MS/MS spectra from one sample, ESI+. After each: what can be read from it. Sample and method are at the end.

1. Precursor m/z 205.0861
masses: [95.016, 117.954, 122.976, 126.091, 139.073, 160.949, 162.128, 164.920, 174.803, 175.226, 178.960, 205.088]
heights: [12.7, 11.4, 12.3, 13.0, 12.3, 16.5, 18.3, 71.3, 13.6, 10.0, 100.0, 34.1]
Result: Reads as inorganic or metal-containing ion. Retention time: 2.0 min.

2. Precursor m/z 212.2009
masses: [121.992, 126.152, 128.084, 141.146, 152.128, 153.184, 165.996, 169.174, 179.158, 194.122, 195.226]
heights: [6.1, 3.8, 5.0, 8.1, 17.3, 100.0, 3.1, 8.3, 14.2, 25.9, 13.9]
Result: Ion formula probably C13H26NO+. This scan alone may not settle the call. Some main peaks are unassigned, so the spectrum may be mixed. Retention time: 2.0 min.

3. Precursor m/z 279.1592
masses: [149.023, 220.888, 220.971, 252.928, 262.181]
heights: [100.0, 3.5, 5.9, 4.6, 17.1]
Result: C16H23O4+; most likely C16H22O4 as [M+H]+. No structure assigned. This scan alone may not settle the call. Retention time: 1.6 min.
Chance of each structure for C16H22O4 [M+H]+: Dibutyl phthalate, CCCCOC(=O)c1ccccc1C(=O)OCCCC, p=0.30; Diisobutyl phthalate, CC(C)COC(=O)c1ccccc1C(=O)OCC(C)C, p=0.06; MEHP, CCCCC(CC)COC(=O)c1ccccc1C(=O)O, p=0.04; not listed, p=0.60
Fragment ions: m/z 149.023 C8H5O3+

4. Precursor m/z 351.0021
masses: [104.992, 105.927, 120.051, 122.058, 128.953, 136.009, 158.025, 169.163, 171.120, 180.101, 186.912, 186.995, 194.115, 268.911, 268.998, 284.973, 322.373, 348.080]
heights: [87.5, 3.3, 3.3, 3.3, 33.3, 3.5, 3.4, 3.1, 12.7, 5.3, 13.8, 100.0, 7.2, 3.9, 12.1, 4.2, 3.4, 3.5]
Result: Reads as salt cluster ion (C8H12O8Na5+). Retention time: 2.8 min.

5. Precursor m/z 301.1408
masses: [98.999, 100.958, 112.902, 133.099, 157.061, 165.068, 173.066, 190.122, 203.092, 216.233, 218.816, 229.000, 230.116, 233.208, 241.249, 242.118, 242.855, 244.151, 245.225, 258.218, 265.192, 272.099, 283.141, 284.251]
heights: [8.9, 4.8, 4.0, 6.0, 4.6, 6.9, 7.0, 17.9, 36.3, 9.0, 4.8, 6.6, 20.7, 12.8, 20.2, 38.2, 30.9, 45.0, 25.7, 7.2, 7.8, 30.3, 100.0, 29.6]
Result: The ion is C16H22NaO4+. This ion alone may not settle the call. Some main peaks are unassigned, so the spectrum may be mixed. Retention time: 1.9 min.

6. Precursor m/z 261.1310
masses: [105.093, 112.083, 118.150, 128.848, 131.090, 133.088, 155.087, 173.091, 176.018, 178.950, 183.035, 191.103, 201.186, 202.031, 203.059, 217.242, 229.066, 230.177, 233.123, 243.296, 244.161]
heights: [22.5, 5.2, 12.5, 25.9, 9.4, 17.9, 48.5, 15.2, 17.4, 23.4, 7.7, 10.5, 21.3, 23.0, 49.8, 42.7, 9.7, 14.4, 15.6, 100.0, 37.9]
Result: The ion is C10H22NaO6+. This ion alone may not settle the call. Some main peaks are unassigned, so the spectrum may be mixed. Retention time: 2.6 min.

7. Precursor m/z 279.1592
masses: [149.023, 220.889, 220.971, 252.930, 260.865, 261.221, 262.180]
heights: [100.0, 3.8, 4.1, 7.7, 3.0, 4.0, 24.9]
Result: C16H23O4+; most likely C16H22O4 as [M+H]+. No structure assigned. This scan alone may not settle the call. Retention time: 1.1 min.
Chance of each structure for C16H22O4 [M+H]+: Dibutyl phthalate, CCCCOC(=O)c1ccccc1C(=O)OCCCC, p=0.30; Diisobutyl phthalate, CC(C)COC(=O)c1ccccc1C(=O)OCC(C)C, p=0.10; MEHP, CCCCC(CC)COC(=O)c1ccccc1C(=O)O, p=0.07; Octyl hydrogen phthalate, CCCCCCCCOC(=O)c1ccccc1C(=O)O, p=0.05; not listed, p=0.48
Fragment ions: m/z 149.023 C8H5O3+

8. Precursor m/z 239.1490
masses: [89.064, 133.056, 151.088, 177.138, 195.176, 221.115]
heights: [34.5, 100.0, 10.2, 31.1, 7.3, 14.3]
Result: The ion is C10H23O6+. This scan alone may not settle the call. Some main peaks are unassigned, so the spectrum may be mixed. Retention time: 2.5 min.

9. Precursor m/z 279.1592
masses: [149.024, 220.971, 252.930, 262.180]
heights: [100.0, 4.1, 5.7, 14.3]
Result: The ion is C16H23O4+. This scan alone may not settle the call. Retention time: 2.0 min.
Chance of each structure for C16H22O4 [M+H]+: Dibutyl phthalate, CCCCOC(=O)c1ccccc1C(=O)OCCCC, p=0.20; Diisobutyl phthalate, CC(C)COC(=O)c1ccccc1C(=O)OCC(C)C, p=0.05; Octyl hydrogen phthalate, CCCCCCCCOC(=O)c1ccccc1C(=O)O, p=0.04; not listed, p=0.71
Fragment ions: m/z 149.024 C8H5O3+

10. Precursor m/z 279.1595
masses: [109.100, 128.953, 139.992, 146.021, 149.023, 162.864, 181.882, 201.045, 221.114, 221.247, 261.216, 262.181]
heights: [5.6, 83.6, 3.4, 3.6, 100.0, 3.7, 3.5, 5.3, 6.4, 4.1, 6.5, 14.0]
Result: C16H23O4+; most likely C16H22O4 as [M+H]+. No structure assigned. This scan alone may not settle the call. Retention time: 2.8 min.
Chance of each structure for C16H22O4 [M+H]+: Dibutyl phthalate, CCCCOC(=O)c1ccccc1C(=O)OCCCC, p=0.29; Diisobutyl phthalate, CC(C)COC(=O)c1ccccc1C(=O)OCC(C)C, p=0.09; MEHP, CCCCC(CC)COC(=O)c1ccccc1C(=O)O, p=0.06; Octyl hydrogen phthalate, CCCCCCCCOC(=O)c1ccccc1C(=O)O, p=0.04; not listed, p=0.52
Fragment ions: m/z 149.023 C8H5O3+

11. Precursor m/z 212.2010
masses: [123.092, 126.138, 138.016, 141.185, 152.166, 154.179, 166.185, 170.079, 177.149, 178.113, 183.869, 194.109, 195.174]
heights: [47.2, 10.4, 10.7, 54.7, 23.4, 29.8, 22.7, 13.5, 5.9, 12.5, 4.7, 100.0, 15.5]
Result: Ion formula probably C13H26NO+. This scan alone may not settle the call. Some main peaks are unassigned, so the spectrum may be mixed. Retention time: 1.6 min.

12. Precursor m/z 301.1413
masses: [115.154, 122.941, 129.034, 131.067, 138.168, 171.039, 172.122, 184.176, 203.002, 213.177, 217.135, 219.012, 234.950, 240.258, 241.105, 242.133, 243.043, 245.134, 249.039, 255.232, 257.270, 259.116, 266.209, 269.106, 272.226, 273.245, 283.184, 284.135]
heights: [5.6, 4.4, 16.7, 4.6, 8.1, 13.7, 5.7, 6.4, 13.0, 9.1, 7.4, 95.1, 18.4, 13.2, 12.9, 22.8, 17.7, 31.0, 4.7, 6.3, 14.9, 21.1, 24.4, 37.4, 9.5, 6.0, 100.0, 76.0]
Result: Ion formula probably C16H22NaO4+. This ion alone may not settle the call. Retention time: 2.7 min.

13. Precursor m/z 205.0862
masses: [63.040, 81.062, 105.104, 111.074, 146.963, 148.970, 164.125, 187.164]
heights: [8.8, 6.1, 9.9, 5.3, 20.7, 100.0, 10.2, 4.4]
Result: Reads as inorganic or metal-containing ion. This scan alone may not settle the call. Retention time: 1.4 min.

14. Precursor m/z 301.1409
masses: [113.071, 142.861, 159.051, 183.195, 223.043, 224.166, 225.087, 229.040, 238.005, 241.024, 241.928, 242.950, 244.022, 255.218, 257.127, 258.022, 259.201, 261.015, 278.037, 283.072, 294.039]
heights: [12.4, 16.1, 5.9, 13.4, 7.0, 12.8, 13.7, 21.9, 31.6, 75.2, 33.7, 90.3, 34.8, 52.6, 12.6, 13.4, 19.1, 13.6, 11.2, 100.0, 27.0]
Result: Ion formula probably C16H22NaO4+. This scan alone may not settle the call. Some main peaks are unassigned, so the spectrum may be mixed. Retention time: 1.5 min.

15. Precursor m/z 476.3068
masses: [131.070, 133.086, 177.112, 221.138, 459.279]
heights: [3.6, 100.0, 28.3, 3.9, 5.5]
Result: Likely decaethylene glycol, OCCOCCOCCOCCOCCOCCOCCOCCOCCOCCO (C20H42O11, [M+NH4]+). Retention time: 2.5 min.
Chance of each structure for C20H42O11 [M+NH4]+: decaethylene glycol, OCCOCCOCCOCCOCCOCCOCCOCCOCCOCCO, p=0.90; not listed, p=0.10
Fragment ions: m/z 133.086 C6H13O3+ (piece *CCOCCOCCO); m/z 177.112 C8H17O4+ (piece *CCOCCOCCOCCO); m/z 459.279 C20H43O11+ (loss of NH3)

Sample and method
Species: Homo sapiens
Mass spectrometer: LTQ Orbitrap Velos
Run details: method: positive ion mode lipidomics, LC-MS/MS; material: cultured cells (lipid extract); treatment: mock infection; strain: Huh7 cell line; time: 48 h post infection
Study: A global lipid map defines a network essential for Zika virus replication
Tags: lipidomics, Zika virus
